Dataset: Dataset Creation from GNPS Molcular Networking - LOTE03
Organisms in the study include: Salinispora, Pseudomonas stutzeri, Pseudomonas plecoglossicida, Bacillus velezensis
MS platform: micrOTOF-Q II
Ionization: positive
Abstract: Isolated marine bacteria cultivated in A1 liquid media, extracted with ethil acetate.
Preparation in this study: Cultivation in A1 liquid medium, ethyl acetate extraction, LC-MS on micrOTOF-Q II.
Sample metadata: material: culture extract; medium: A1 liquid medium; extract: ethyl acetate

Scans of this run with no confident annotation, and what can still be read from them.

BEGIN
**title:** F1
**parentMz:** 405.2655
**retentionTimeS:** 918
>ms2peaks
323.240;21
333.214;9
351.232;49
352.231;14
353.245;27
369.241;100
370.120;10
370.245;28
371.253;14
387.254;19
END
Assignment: C24H37O5+; most likely C24H36O5 as [M+H]+. No structure assigned. Class: Steroids and steroid derivatives. Confidence 0.83.
Fragment ions: 387.254 C24H35O4+ (loss of H2O) | 369.241 C24H33O3+ (loss of 2 H2O) | 351.232 C24H31O2+ (loss of 3 H2O) | 323.240 C23H31O+ (loss of CH6O4)

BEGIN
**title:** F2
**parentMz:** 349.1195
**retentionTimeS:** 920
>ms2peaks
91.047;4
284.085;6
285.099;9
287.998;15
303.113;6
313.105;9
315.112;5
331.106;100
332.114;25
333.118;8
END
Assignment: Tentative composition C20H17N2O4+. Confidence 0.59.
Fragment ions: 331.106 C20H15N2O3+ (loss of H2O) | 303.113 C19H15N2O2+ (loss of CH2O2)
Ranked candidates for C20H16N2O4 [M+H]+: 2,5-dianilinoterephthalic acid, O=C(O)c1cc(Nc2ccccc2)c(C(=O)O)cc1Nc1ccccc1 (0.31) | 2-[2-(2-carboxyanilino)anilino]benzoic acid, O=C(O)c1ccccc1Nc1ccccc1Nc1ccccc1C(=O)O (0.05) | not listed (0.64)

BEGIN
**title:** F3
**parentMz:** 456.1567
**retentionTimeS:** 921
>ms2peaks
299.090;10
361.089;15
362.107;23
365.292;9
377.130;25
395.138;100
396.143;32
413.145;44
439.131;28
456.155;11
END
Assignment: Losses from the precursor: NH3 to 439.131.

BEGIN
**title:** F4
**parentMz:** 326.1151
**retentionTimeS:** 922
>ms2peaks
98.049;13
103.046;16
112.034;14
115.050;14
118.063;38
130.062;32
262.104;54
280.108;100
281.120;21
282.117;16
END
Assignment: Losses from the precursor: CH2O2 to 280.108.

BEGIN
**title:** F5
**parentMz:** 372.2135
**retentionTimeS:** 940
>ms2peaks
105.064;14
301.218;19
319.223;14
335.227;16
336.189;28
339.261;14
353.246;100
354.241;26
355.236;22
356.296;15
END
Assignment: Losses from the precursor: 2 H2O to 336.189.

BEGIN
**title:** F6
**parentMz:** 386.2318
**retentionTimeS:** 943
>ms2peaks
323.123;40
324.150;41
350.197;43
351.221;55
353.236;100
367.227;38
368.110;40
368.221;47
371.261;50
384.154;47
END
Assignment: Losses from the precursor: H2O to 368.221.

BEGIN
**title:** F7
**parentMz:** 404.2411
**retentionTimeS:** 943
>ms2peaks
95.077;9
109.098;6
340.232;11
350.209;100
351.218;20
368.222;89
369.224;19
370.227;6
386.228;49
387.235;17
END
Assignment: Losses from the precursor: H2O to 386.228, 3 H2O to 350.209.

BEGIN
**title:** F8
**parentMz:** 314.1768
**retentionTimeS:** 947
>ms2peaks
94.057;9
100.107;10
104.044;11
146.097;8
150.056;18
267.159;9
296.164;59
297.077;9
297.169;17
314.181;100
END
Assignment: Losses from the precursor: H2O to 296.164. Low-mass fragments fit 146.097 C10H12N+.
